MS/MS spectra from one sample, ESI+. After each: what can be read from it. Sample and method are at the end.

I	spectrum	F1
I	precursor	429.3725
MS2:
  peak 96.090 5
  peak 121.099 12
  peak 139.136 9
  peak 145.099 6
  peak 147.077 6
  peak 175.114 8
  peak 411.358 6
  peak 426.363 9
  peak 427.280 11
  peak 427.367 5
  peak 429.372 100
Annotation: Best ion formula, uncertain: C29H49O2+. Retention 622 s.

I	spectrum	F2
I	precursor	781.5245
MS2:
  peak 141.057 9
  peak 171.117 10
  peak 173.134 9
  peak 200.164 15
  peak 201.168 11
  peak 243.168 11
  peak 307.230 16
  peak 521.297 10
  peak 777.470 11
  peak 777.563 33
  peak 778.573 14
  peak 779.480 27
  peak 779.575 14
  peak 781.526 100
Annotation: By mass alone: 171.117 C13H15+. Retention 543 s.

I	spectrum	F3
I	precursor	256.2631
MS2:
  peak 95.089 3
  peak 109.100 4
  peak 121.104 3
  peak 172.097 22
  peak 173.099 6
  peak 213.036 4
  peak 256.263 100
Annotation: Best ion formula, uncertain: C16H34NO+. Retention 546 s.

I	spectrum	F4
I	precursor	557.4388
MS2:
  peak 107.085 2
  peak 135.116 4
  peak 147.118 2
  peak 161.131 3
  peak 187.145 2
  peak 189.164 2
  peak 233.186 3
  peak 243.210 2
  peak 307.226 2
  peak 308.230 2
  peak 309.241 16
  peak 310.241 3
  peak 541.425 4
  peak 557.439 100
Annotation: By mass alone: 147.118 C11H15+. Retention 592 s.

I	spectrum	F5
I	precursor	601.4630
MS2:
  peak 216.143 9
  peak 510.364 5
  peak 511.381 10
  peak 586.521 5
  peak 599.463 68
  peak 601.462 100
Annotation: Best ion formula, uncertain: C32H66NaO8+. This ion alone may not settle the call. Retention 612 s.

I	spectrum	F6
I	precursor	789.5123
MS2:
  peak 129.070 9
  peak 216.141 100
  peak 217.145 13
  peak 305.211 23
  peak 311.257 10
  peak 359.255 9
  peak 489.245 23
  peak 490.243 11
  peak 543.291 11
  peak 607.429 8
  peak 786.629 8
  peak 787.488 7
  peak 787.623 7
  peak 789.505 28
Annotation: By mass alone: 129.070 C10H9+. Retention 578 s.

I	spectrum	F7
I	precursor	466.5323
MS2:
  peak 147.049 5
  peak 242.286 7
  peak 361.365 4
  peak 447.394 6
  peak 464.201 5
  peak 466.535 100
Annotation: Best ion formula, uncertain: C32H68N+. A better scan would help confirm this. Retention 607 s.

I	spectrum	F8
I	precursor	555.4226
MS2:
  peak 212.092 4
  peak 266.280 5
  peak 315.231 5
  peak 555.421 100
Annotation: Best ion formula, uncertain: C30H60NaO7+. This ion alone may not settle the call. Retention 560 s.

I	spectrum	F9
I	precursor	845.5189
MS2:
  peak 103.076 11 <C5H11O2+>
  peak 117.091 8 <C6H13O2+>
  peak 173.116 17 <C9H17O3+>
  peak 175.131 10
  peak 205.141 10
  peak 219.163 10
  peak 226.168 10
  peak 277.199 16
  peak 447.302 11
  peak 505.332 9
  peak 543.290 46 <C29H44NaO8+>
  peak 544.298 13 <C29H45NaO8+•>
  peak 709.468 8
  peak 845.519 100 <C49H74NaO10+ (precursor)>
Annotation: Best ion formula, uncertain: C49H74NaO10+. A better scan would help confirm this. Retention 624 s.

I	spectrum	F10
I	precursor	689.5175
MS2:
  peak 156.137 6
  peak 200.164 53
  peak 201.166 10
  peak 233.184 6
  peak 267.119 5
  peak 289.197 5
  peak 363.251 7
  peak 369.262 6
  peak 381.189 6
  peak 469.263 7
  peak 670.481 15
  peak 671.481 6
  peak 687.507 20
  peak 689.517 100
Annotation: Unknown. Retention 557 s.

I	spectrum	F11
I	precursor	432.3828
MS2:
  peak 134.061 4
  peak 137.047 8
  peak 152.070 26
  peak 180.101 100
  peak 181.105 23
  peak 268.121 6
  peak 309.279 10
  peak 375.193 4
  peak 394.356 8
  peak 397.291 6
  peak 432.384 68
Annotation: Candidate ion formulas, none certain: C28H50NO2+, score 0.43. Retention 534 s.

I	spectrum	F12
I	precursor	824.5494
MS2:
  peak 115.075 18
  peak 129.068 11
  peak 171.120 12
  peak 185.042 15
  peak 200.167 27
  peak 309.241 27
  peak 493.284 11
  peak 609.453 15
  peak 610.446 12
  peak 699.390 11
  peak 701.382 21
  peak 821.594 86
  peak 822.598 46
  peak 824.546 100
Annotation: No annotation. Retention 539 s.

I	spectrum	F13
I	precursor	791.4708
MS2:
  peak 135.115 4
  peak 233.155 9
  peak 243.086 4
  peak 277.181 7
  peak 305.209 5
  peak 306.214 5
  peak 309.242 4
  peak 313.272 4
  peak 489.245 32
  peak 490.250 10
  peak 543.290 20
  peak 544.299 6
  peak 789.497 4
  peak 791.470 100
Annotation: No confident match or formula. Retention 569 s.

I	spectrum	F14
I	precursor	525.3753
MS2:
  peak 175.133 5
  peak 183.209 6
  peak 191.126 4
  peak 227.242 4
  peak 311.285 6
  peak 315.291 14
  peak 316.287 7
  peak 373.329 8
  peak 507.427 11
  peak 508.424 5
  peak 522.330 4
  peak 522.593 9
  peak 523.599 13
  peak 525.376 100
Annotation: Best ion formula, uncertain: C28H54NaO7+. A better scan would help confirm this. Retention 530 s.

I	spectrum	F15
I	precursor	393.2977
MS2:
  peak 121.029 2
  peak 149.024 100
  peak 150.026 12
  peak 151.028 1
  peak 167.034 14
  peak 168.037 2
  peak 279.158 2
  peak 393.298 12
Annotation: Likely formula C22H42O4 ([M+Na]+, ion C22H42NaO4+). Retention 599 s.

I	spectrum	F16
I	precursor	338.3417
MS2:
  peak 111.081 3 <C7H11O+>
  peak 121.103 4
  peak 125.095 3 <C8H13O+>
  peak 135.118 4
  peak 149.133 7 <C11H17+ (loss of C11H27NO)>
  peak 170.154 3 <C10H20NO+ (loss of C12H24)>
  peak 226.216 4 <C14H28NO+ (loss of C8H16)>
  peak 240.237 4
  peak 254.250 3
  peak 303.305 11 <C22H39+ (loss of H2O + NH3)>
  peak 304.311 4
  peak 321.316 23 <C22H41O+ (loss of NH3)>
  peak 322.316 6
  peak 338.342 100 <C22H44NO+ (precursor)>
Annotation: A weak lead: FA 22:1 amide, C22H43NO, [M+H]+. Retention 603 s.

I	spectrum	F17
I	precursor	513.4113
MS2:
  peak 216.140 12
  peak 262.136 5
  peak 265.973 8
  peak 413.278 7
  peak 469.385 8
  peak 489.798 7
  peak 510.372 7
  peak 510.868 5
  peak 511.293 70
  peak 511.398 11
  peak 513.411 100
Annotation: The ion is C28H58NaO6+. This ion alone may not settle the call. Retention 610 s.

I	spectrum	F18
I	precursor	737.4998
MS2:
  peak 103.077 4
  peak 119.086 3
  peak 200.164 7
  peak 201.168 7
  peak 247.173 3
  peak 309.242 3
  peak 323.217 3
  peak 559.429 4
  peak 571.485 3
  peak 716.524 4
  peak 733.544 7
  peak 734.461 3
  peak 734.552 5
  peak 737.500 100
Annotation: By mass alone: 119.086 C9H11+. Retention 547 s.

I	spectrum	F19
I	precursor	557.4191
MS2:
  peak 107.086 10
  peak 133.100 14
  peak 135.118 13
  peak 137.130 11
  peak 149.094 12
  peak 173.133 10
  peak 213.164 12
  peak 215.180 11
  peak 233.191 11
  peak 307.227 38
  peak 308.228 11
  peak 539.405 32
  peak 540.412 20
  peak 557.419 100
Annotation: Best ion formula, uncertain: C35H57O5+. Retention 565 s.

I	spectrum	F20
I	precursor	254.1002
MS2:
  peak 172.097 100 <C8H14NO3+ (loss of C2H3NaO2)>
  peak 173.099 6
  peak 174.102 7
  peak 194.081 5 <C10H12NO3+ (loss of H5NaO2)>
  peak 201.184 10
  peak 254.099 29 <C10H17NNaO5+ (precursor)>
Annotation: Likely formula C10H17NO5 ([M+Na]+, ion C10H17NNaO5+). A better scan would help confirm this. Retention 581 s.
Structure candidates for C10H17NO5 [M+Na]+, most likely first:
2-[acetyl(2-acetyloxyethyl)amino]ethyl acetate, CC(=O)OCCN(CCOC(C)=O)C(C)=O: 25%
CC(=O)OC1CN2CCC(O)C2C(O)C1O: 5%
(2-acetamido-3-acetyloxy-2-methylpropyl) acetate, CC(=O)NC(C)(COC(C)=O)COC(C)=O: 3%
something else: 67%

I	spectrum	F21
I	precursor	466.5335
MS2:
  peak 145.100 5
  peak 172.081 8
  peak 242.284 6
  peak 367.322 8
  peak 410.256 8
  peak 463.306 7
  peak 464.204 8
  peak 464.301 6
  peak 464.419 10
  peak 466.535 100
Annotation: Best ion formula, uncertain: C32H68N+. A better scan would help confirm this. Retention 575 s.

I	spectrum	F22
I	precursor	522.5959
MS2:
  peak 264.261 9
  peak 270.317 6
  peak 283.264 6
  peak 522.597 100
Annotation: Best ion formula, uncertain: C36H76N+. Retention 609 s.

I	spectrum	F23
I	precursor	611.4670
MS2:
  peak 135.115 8
  peak 145.101 9 <C11H13+>
  peak 159.117 9 <C12H15+>
  peak 173.132 10 <C13H17+>
  peak 187.114 8
  peak 201.162 9
  peak 267.211 12 <C20H27+>
  peak 285.222 22 <C20H29O+>
  peak 309.243 58 <C19H33O3+>
  peak 310.246 19
  peak 359.258 11 <C23H35O3+>
  peak 519.418 9 <C36H55O2+ (loss of C3H8O3)>
  peak 593.453 16 <C39H61O4+ (loss of H2O)>
  peak 611.467 100 <C39H63O5+ (precursor)>
Annotation: Best ion formula, uncertain: C39H63O5+. Retention 619 s.

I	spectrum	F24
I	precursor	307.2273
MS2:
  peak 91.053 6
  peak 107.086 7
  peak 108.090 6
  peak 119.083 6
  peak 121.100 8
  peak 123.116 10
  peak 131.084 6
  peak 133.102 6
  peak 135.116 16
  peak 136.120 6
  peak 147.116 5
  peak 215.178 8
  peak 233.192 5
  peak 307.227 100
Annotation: The ion is C19H31O3+. A better scan would help confirm this. Retention 596 s.

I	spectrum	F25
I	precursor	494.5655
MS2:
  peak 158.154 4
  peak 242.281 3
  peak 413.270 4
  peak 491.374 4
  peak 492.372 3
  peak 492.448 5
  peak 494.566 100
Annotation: Best ion formula, uncertain: C34H72N+. Retention 605 s.

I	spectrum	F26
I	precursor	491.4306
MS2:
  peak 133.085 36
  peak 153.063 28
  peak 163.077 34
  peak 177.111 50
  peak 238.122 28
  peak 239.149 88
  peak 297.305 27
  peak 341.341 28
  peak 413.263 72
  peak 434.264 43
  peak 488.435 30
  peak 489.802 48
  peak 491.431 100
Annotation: The ion is C28H59O6+. This ion alone may not settle the call. Retention 615 s.

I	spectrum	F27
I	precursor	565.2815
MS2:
  peak 264.267 8
  peak 447.218 7 <C29H27N4O+ (loss of C5H10O3)>
  peak 449.238 12 <C31H31NO2+•>
  peak 450.237 6 <C26H32N3O4+ (loss of C8H5N)>
  peak 461.228 9 <C27H31N3O4+•>
  peak 462.236 7 <C27H32N3O4+ (loss of C7H5N)>
  peak 477.226 7 <C30H29N4O2+ (loss of C4H8O2)>
  peak 517.454 6
  peak 518.467 7
  peak 522.264 8
  peak 533.256 20 <C33H33N4O3+ (loss of CH4O)>
  peak 537.284 8 <C33H37N4O3+ (loss of CO)>
  peak 551.451 10
  peak 565.281 100 <C34H37N4O4+ (precursor)>
Annotation: Best ion formula, uncertain: C34H37N4O4+. Likely class: Tetrapyrroles and derivatives. Retention 533 s.
Structure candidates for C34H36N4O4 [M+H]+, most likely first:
C=Cc1c2[nH]c(c1C)C=C1NC(=C3c4[nH]c(c(C)c4C(=O)C3C(=O)OC)C=c3[nH]c(c(C=O)c3CC)=C2)C(CC)C1C: 19%
C=Cc1c2[nH]c(c1C)C=C1NC(=C3c4[nH]c(c(C)c4C(=O)C3C(=O)OC)C=c3[nH]c(c(C)c3C)=C2)C(CCC=O)C1C: 5%
C=Cc1c2[nH]c(c1C)C=C1NC(C3=C(C(=O)OC)C(=O)c4c3[nH]c(c4C)C=c3[nH]c(c(C=O)c3CC)=C2)C(CC)C1C: 4%
something else: 72%

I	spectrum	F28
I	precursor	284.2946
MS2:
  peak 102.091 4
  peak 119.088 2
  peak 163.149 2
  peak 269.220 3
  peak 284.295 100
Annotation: Likely formula C18H37NO ([M+H]+, ion C18H38NO+). Retention 536 s.

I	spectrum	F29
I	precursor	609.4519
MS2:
  peak 131.085 6 <C10H11+>
  peak 133.100 7 <C10H13+>
  peak 135.116 14 <C10H15+>
  peak 159.117 7 <C12H15+>
  peak 171.117 7 <C13H15+>
  peak 187.148 6 <C14H19+>
  peak 201.166 8
  peak 267.210 8 <C20H27+>
  peak 285.222 13 <C20H29O+>
  peak 307.227 52 <C19H31O3+>
  peak 308.230 10
  peak 359.258 12 <C23H35O3+>
  peak 591.439 11 <C39H59O4+ (loss of H2O)>
  peak 609.452 100 <C39H61O5+ (precursor)>
Annotation: Best ion formula, uncertain: C39H61O5+. Retention 595 s.

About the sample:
Organism: Cyanobacteria
Acquired on: maXis
Study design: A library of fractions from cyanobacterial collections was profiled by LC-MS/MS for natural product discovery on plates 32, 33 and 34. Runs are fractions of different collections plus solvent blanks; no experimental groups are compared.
Title: Cyanobacteria Plate 32 33 34
Repository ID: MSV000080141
